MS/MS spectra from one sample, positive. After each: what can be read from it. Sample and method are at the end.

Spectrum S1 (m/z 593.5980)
# >70%
310.310 [C20H40NO+]
# 10-30%
309.326 [C20H41N2+], 327.336 [C20H43N2O+]
# <10%
56.046, 306.342, 459.730, 525.357
Call: Likely CCCCCCCCCCCCCCCCCC(=O)NCCNC(=O)CCCCCCCCCCCCCCCCC or a close isomer (C38H76N2O2, [M+H]+). Likely class: Fatty Acyls. Estimated probability 0.73. Eluted at 9.6 min.
Possible structures for C38H76N2O2 [M+H]+ (probability): CCCCCCCCCCCCCCCCCC(=O)NCCNC(=O)CCCCCCCCCCCCCCCCC, p=73% | other, p=27%

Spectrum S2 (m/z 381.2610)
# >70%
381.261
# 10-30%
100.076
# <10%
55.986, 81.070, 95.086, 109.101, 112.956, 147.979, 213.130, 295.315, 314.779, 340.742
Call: Best ion formula, uncertain: C20H38NaO5+. A better scan would help confirm this. Eluted at 6.1 min.

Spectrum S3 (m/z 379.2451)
# >70%
379.246 [C20H36NaO5+ precursor]
# <10%
58.925, 81.070 [C6H9+], 95.085 [C7H11+], 109.101 [C8H13+], 112.863, 169.102 [C13H13+], 173.133 [C13H17+], 226.884
Call: Best ion formula, uncertain: C20H36NaO5+. This ion alone may not settle the call. Estimated probability 0.78. Eluted at 6.3 min.

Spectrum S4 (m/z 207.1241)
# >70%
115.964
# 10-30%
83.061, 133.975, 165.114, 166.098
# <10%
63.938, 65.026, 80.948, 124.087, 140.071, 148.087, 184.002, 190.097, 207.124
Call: Ion formula C10H15N4O+; adduct and structure open. This ion alone may not settle the call. Some main peaks are unassigned, so the spectrum may be mixed. Eluted at 8.7 min.

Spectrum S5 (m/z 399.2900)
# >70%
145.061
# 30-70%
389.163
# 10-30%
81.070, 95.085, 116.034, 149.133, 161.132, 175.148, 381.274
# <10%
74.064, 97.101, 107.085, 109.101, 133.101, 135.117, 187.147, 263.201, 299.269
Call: Fragments with one fitting formula: 161.132 C12H17+, 149.133 C11H17+, 145.061 C5H9N2O3+, 135.117 C10H15+, 133.101 C10H13+, 116.034 C4H6NO3+, 109.101 C8H13+, 107.085 C8H11+, 97.101 C7H13+, 95.085 C7H11+, 81.070 C6H9+. Eluted at 6.1 min.

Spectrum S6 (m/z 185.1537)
# >70%
69.070 [C5H9+]
# 30-70%
135.117 [C10H15+ loss of CH6O2], 153.127 [C10H17O+ loss of CH4O]
# 10-30%
55.055 [C4H7+], 81.070 [C6H9+], 83.086 [C6H11+], 93.070 [C7H9+ loss of C4H12O2], 95.086 [C7H11+ loss of C4H10O2], 97.065 [C6H9O+ loss of C5H12O], 107.086 [C8H11+ loss of C3H10O2], 111.081 [C7H11O+ loss of C4H10O], 111.117 [C8H15+ loss of C3H6O2], 120.965
# <10%
57.070 [C4H9+], 71.049 [C4H7O+], 79.054 [C6H7+], 109.101 [C8H13+ loss of C3H8O2], 143.981
Call: Likely formula C11H20O2 ([M+H]+, ion C11H21O2+). Estimated probability 0.86. Eluted at 8.0 min.

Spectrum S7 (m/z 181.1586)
# >70%
116.972, 181.159 [C12H21O+ precursor]
# 30-70%
69.070 [C5H9+], 81.070 [C6H9+], 83.086 [C6H11+ loss of C6H10O], 107.085 [C8H11+ loss of C4H10O], 121.101 [C9H13+ loss of C3H8O], 139.988, 140.068, 163.148 [C12H19+ loss of H2O]
# 10-30%
55.055 [C4H7+], 67.055 [C5H7+], 93.070 [C7H9+ loss of C5H12O], 95.086 [C7H11+ loss of C5H10O], 97.065 [C6H9O+ loss of C6H12], 97.101 [C7H13+ loss of C5H8O], 109.101 [C8H13+ loss of C4H8O], 148.962
Call: Ion formula C12H21O+; adduct and structure open. Estimated probability 1.00. Eluted at 6.5 min.

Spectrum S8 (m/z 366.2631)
# >70%
366.263 [C21H36NO4+ precursor]
# 30-70%
334.238 [C20H32NO3+ loss of CH4O]
# 10-30%
71.086 [C5H11+], 97.101 [C7H13+], 125.096 [C8H13O+], 236.164 [C14H22NO2+]
# <10%
107.085 [C8H11+], 135.081 [C9H11O+], 135.136, 159.116, 205.040
Call: Ion formula C21H36NO4+; adduct and structure open. A better scan would help confirm this. Estimated probability 0.96. Eluted at 6.8 min.

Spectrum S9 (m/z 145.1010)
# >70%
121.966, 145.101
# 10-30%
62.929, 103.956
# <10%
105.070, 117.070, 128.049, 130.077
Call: Ion formula C11H13+; adduct and structure open. A better scan would help confirm this. Some main peaks are unassigned, so the spectrum may be mixed. Eluted at 6.6 min.

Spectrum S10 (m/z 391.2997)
# >70%
391.298 [C28H39O+ precursor]
# 10-30%
95.086 [C7H11+], 121.101 [C9H13+], 145.101 [C11H13+], 173.132 [C13H17+], 187.149 [C14H19+]
# <10%
81.070 [C6H9+], 105.070 [C8H9+], 107.085 [C8H11+], 109.101 [C8H13+], 119.085 [C9H11+], 123.044, 133.101 [C10H13+], 159.117 [C12H15+], 161.133 [C12H17+], 175.148 [C13H19+], 185.132 [C14H17+], 213.163 [C16H21+]
Call: Best ion formula, uncertain: C28H39O+. This ion alone may not settle the call. Estimated probability 0.82. Eluted at 6.2 min.

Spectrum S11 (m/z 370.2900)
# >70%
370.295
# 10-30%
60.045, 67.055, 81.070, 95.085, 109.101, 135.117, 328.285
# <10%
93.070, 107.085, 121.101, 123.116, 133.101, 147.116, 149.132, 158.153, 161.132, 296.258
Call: Fragments with one fitting formula: 161.132 C12H17+, 149.132 C11H17+, 147.116 C11H15+, 135.117 C10H15+, 133.101 C10H13+, 123.116 C9H15+, 121.101 C9H13+, 109.101 C8H13+, 107.085 C8H11+, 95.085 C7H11+, 93.070 C7H9+, 81.070 C6H9+, 67.055 C5H7+, 60.045 C2H6NO+. Eluted at 6.2 min.

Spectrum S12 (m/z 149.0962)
# >70%
149.096 [C10H13O+ precursor]
# 10-30%
93.070 [C7H9+ loss of C3H4O], 121.029, 121.101 [C9H13+ loss of CO]
# <10%
79.054 [C6H7+ loss of C4H6O], 80.948, 91.054 [C7H7+ loss of C3H6O], 105.033 [C7H5O+ loss of C3H8], 105.070 [C8H9+ loss of C2H4O], 107.086 [C8H11+ loss of C2H2O]
Call: Likely formula C10H12O ([M+H]+, ion C10H13O+). Estimated probability 0.71. Eluted at 7.8 min.
Possible structures for C10H12O [M+H]+ (probability): Mesitaldehyde, Cc1cc(C)c(C=O)c(C)c1, p=5% | Cuminaldehyde, CC(C)c1ccc(C=O)cc1, p=3% | 2,4,5-trimethylbenzaldehyde, Cc1cc(C)c(C=O)cc1C, p=3% | other, p=89%

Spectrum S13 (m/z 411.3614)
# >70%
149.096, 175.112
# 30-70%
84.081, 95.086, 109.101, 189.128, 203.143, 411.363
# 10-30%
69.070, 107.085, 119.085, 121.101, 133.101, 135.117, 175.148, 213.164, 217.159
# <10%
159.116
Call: Fragments with one fitting formula: 159.116 C12H15+, 149.096 C10H13O+, 135.117 C10H15+, 133.101 C10H13+, 121.101 C9H13+, 119.085 C9H11+, 109.101 C8H13+, 107.085 C8H11+, 95.086 C7H11+, 84.081 C5H10N+, 69.070 C5H9+. Eluted at 6.3 min.

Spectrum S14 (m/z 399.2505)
# >70%
399.250 [C18H40O7P+ precursor]
# 10-30%
57.070 [C4H9+ (piece *CCCC)], 199.074 [C6H16O5P+]
# <10%
55.055 [C4H7+], 67.064, 71.073, 90.882, 101.096 [C6H13O+ (piece *CCOCCCC)], 199.056
Call: [M+H]+ of C18H39O7P, probably Tri(butoxyethyl)phosphate, CCCCOCCOP(=O)(OCCOCCCC)OCCOCCCC. Estimated probability 0.90. Eluted at 6.5 min.
Possible structures for C18H39O7P [M+H]+ (probability): Tri(butoxyethyl)phosphate, CCCCOCCOP(=O)(OCCOCCCC)OCCOCCCC, p=90% | other, p=10%

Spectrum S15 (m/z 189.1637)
# >70%
189.164 [C14H21+ precursor]
# 30-70%
133.101 [C10H13+ loss of C4H8], 167.056
# 10-30%
95.086 [C7H11+ loss of C7H10], 105.070 [C8H9+ loss of C6H12], 119.086 [C9H11+ loss of C5H10], 147.117 [C11H15+ loss of C3H6], 148.087, 149.045, 169.035
# <10%
81.070 [C6H9+], 91.055 [C7H7+ loss of C7H14], 93.070 [C7H9+ loss of C7H12], 107.086 [C8H11+ loss of C6H10], 121.101 [C9H13+ loss of C5H8], 149.024, 151.024, 161.133 [C12H17+ loss of C2H4]
Call: Ion formula C14H21+; adduct and structure open. Estimated probability 0.95. Eluted at 7.6 min.

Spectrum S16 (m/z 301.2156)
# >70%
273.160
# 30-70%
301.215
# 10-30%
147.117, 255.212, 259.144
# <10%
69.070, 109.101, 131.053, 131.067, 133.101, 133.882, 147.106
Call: Best ion formula, uncertain: C20H29O2+. Eluted at 6.5 min.

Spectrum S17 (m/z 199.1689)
# >70%
74.097
# 30-70%
69.070 [C5H9+], 81.070 [C6H9+], 83.086 [C6H11+], 95.086 [C7H11+], 107.085 [C8H11+ loss of C4H12O2], 121.101 [C9H13+ loss of C3H10O2], 157.101
# 10-30%
55.055 [C4H7+], 93.070 [C7H9+], 97.065 [C6H9O+], 97.101 [C7H13+], 100.076, 111.081 [C7H11O+ loss of C5H12O], 143.086, 149.133 [C11H17+ loss of CH6O2], 163.149 [C12H19+ loss of 2 H2O], 171.117
Call: Ion formula C12H23O2+; adduct and structure open. Estimated probability 1.00. Eluted at 6.0 min.
Possible structures (probability): 5-Dodecanolide, CCCCCCCC1CCCC(=O)O1 as [M+H]+, p=30% | 3-hydroxylauric acid, CCCCCCCCCC(O)CC(=O)O as [M+H-H2O]+, p=3% | other, p=67%

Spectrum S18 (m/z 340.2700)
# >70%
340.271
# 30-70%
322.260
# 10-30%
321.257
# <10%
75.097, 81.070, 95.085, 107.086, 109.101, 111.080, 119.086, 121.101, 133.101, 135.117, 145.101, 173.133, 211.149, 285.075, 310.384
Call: Losses from the precursor: H2O to 322.260. Fragments with one fitting formula: 135.117 C10H15+, 133.101 C10H13+, 121.101 C9H13+, 119.086 C9H11+, 111.080 C7H11O+, 109.101 C8H13+, 107.086 C8H11+, 95.085 C7H11+, 81.070 C6H9+. Eluted at 5.8 min.

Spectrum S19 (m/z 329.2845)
# >70%
279.232
# 30-70%
81.070 [C6H9+], 95.085 [C7H11+], 109.101 [C8H13+], 121.101 [C9H13+], 123.117 [C9H15+]
# 10-30%
67.055 [C5H7+], 69.070 [C5H9+], 93.070 [C7H9+], 107.085 [C8H11+], 159.117 [C12H15+], 161.133 [C12H17+], 261.220 [C18H29O+ loss of C5H8], 329.285 [C23H37O+ precursor]
# <10%
119.085 [C9H11+], 147.117 [C11H15+], 149.133 [C11H17+], 297.243
Call: Best ion formula, uncertain: C23H37O+. Estimated probability 0.60. Eluted at 7.1 min.

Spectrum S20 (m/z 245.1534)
# >70%
227.180, 245.154 [C16H21O2+ precursor]
# 30-70%
93.070 [C7H9+], 149.133 [C11H17+ loss of C5H4O2], 157.101 [C12H13+ loss of C4H8O2], 171.118 [C13H15+ loss of C3H6O2], 187.148 [C14H19+ loss of C2H2O2], 199.148 [C15H19+ loss of CH2O2], 217.159 [C15H21O+ loss of CO]
# 10-30%
81.070 [C6H9+], 95.085 [C7H11+], 105.070 [C8H9+], 121.101 [C9H13+], 133.101 [C10H13+], 143.085 [C11H11+], 145.101 [C11H13+], 159.117 [C12H15+ loss of C4H6O2], 161.133 [C12H17+ loss of C4H4O2]
Call: Ion formula C16H21O2+; adduct and structure open. Estimated probability 0.99. Eluted at 7.1 min.

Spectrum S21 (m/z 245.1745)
# >70%
95.086 [C7H11+], 119.086 [C9H11+], 133.101 [C10H13+], 147.117 [C11H15+ loss of C2H10O4], 161.132 [C12H17+ loss of CH8O4]
# 30-70%
67.055 [C5H7+], 81.070 [C6H9+], 91.054 [C7H7+], 105.070 [C8H9+], 107.085 [C8H11+], 121.101 [C9H13+], 135.117 [C10H15+], 149.133 [C11H17+ loss of C2H8O4], 163.148 [C12H19+ loss of CH6O4], 175.148, 189.164
# 10-30%
93.070 [C7H9+], 109.101 [C8H13+]
Call: Likely formula C13H24O4 ([M+H]+, ion C13H25O4+). Estimated probability 0.74. Eluted at 6.5 min.

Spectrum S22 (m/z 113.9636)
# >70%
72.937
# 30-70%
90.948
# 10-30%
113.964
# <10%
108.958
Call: Probably not a sample metabolite as such: iron adduct ion, FeC2H4NO+. Estimated probability 0.97. Eluted at 7.1 min.

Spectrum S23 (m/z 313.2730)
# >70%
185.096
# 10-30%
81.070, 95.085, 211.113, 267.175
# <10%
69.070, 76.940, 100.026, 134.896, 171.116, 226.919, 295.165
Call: Ion formula C19H37O3+; adduct and structure open. A better scan would help confirm this. Some main peaks are unassigned, so the spectrum may be mixed. Eluted at 5.9 min.

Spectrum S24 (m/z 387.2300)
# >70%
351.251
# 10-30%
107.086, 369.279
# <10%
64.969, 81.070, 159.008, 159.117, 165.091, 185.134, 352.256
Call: Fragments with one fitting formula: 159.117 C12H15+, 107.086 C8H11+, 81.070 C6H9+. Eluted at 6.2 min.

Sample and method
Organism: Mus musculus
Mass spectrometer: Q Exactive
Study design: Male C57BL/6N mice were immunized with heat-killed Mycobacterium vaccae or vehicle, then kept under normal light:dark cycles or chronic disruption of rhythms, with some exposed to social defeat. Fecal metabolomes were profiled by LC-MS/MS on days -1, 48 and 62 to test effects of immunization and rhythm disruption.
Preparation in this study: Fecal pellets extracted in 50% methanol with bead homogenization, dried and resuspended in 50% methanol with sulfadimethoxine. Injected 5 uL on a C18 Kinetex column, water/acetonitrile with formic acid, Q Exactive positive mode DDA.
This injection: setting: chronic disruption of rhythms; treatment: vehicle (borate-buffered saline); latitude and longitude as deposited: 40.10 N, 107.25 W; time: day 48; social defeat: SHC; material: feces; strain: C57BL/6N; method: C18 reverse phase, positive mode, Q Exactive
Title: ONR Primary - Stool
Keywords: GNPS, stool, sleep, metabolomics
